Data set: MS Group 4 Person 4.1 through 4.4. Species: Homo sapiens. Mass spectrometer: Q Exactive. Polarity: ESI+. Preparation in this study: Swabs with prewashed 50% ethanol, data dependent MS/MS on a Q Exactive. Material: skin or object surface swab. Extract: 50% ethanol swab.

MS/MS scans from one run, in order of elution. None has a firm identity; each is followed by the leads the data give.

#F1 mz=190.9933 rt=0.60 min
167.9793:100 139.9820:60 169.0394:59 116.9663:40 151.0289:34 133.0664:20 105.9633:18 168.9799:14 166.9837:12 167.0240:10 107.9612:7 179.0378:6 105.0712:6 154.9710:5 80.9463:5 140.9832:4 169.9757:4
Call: Reads as inorganic or metal-containing ion. Confidence 0.80.

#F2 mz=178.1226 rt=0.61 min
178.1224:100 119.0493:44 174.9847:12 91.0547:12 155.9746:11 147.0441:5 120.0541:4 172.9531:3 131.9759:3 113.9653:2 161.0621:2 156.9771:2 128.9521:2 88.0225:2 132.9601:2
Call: Best ion formula, uncertain: C11H16NO+. Confidence 0.87.
Peak assignments: 178.1224 = precursor; 119.0493 = C8H7O+ (C3H9N lost); 91.0547 = C7H7+ (C4H9NO lost)

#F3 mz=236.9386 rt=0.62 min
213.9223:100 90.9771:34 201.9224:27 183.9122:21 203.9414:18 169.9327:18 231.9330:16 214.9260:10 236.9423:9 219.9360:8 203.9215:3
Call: Reads as inorganic or metal-containing ion. Confidence 0.80.

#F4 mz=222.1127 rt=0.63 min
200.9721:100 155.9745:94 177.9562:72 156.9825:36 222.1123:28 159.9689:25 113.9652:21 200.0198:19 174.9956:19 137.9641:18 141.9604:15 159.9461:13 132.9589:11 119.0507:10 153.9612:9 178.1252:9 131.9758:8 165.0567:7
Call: Best ion formula, uncertain: C12H16NO3+. The call may need more than this one scan. Much of the strong signal is not assigned to this ion.

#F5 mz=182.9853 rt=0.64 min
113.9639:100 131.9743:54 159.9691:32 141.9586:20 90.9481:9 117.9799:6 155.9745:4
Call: Reads as inorganic or metal-containing ion. Confidence 0.80.

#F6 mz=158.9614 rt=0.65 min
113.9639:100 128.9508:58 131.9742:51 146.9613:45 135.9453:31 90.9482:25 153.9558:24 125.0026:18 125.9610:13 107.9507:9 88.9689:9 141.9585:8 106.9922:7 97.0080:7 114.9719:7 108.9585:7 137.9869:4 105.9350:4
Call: Reads as inorganic or metal-containing ion. Confidence 0.80.

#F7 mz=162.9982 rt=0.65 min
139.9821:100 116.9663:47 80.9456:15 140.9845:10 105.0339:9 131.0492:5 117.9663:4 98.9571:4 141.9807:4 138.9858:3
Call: Reads as inorganic or metal-containing ion. Confidence 0.80.

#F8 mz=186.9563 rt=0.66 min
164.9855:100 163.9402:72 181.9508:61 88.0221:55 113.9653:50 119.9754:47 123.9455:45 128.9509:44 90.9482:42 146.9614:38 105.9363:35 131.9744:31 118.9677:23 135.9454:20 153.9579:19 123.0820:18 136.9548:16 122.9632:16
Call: Reads as inorganic or metal-containing ion. Confidence 0.80.

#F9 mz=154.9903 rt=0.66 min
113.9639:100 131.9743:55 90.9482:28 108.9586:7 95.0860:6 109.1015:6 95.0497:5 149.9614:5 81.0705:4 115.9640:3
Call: Likely iron adduct ion: FeC4H7N2O+. Confidence 0.92.

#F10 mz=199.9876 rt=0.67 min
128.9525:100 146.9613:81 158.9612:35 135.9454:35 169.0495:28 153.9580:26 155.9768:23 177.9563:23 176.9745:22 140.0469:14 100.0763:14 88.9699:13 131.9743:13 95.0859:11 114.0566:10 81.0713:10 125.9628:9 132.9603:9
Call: Reads as inorganic or metal-containing ion. Confidence 0.80.

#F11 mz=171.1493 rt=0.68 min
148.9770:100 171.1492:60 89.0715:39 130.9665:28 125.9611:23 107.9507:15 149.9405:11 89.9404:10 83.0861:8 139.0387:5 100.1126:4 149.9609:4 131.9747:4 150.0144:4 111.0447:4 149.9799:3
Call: Best ion formula, uncertain: C9H19N2O+. This scan alone may not settle the call. Much of the strong signal is not assigned to this ion.

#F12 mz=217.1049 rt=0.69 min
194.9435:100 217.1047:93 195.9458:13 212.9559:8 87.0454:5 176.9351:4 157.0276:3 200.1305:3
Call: Reads as inorganic or metal-containing ion. Confidence 0.80.

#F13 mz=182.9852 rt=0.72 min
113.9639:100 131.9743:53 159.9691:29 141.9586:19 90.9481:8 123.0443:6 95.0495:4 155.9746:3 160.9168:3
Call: Reads as inorganic or metal-containing ion. Confidence 0.80.

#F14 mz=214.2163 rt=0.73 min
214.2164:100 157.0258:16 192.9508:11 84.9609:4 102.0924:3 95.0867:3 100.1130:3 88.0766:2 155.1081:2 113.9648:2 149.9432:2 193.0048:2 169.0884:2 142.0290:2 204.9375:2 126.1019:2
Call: Best ion formula, uncertain: C13H28NO+. The call may need more than this one scan.

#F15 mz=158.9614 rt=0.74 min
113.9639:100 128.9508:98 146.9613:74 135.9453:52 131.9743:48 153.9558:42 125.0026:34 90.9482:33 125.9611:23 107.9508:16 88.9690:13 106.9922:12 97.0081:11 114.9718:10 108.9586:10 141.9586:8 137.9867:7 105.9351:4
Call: Reads as inorganic or metal-containing ion. Confidence 0.80.

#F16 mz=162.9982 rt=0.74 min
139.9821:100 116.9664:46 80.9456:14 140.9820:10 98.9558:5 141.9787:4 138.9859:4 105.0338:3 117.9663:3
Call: Reads as inorganic or metal-containing ion. Confidence 0.80.

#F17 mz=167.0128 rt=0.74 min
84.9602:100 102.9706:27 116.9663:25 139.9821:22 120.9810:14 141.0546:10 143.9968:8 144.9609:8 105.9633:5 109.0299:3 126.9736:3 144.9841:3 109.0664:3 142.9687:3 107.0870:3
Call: Reads as inorganic or metal-containing ion. Confidence 0.80.

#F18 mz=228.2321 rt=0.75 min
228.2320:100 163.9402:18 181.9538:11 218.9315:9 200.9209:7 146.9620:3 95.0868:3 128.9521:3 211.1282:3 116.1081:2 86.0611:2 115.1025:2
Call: Reads as inorganic or metal-containing ion. Confidence 0.80.

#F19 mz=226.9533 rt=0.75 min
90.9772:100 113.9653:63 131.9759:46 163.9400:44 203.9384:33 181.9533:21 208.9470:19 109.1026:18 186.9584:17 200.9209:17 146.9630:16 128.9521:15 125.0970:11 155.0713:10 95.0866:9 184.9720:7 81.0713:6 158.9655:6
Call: Reads as inorganic or metal-containing ion. Confidence 0.80.

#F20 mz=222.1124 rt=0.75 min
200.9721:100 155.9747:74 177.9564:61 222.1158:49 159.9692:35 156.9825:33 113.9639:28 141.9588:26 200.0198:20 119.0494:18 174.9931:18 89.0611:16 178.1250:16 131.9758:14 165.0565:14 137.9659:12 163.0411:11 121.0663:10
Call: Best ion formula, uncertain: C12H16NO3+. The call may need more than this one scan. Much of the strong signal is not assigned to this ion.

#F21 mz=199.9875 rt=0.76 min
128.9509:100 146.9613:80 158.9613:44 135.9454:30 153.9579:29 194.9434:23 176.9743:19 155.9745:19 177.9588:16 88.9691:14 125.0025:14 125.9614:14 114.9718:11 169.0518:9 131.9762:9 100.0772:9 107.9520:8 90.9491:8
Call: Reads as inorganic or metal-containing ion. Confidence 0.80.

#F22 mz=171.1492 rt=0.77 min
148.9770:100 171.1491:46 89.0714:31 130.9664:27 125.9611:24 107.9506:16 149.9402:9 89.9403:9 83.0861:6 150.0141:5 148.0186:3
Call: Best ion formula, uncertain: C9H19N2O+. This scan alone may not settle the call. Much of the strong signal is not assigned to this ion.

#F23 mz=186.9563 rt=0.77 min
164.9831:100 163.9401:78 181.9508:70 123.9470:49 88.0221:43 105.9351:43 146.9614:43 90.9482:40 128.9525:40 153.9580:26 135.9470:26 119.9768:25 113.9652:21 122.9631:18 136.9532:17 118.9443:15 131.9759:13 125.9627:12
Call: Reads as inorganic or metal-containing ion. Confidence 0.80.

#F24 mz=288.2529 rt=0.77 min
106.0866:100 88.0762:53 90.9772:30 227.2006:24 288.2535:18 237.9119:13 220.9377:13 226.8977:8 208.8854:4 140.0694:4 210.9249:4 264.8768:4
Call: [M+H]+ of C16H33NO3; probably Lauryl diethanolamide, CCCCCCCCCCCC(=O)N(CCO)CCO or a near isomer. Class: Fatty Acyls. Confidence 0.87.
Structure candidates for C16H33NO3 [M+H]+, most likely first: 0.45 Lauryl diethanolamide, CCCCCCCCCCCC(=O)N(CCO)CCO; 0.55 something else
Peak assignments: 288.2535 = precursor; 227.2006 = C14H27O2+ (C2H7NO lost); 106.0866 = C4H12NO2+; 88.0762 = C4H10NO+

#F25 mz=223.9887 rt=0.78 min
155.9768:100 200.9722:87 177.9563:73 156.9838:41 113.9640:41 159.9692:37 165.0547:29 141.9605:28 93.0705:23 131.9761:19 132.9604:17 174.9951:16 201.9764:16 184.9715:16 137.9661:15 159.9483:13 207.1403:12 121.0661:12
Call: Reads as inorganic or metal-containing ion. Confidence 0.80.
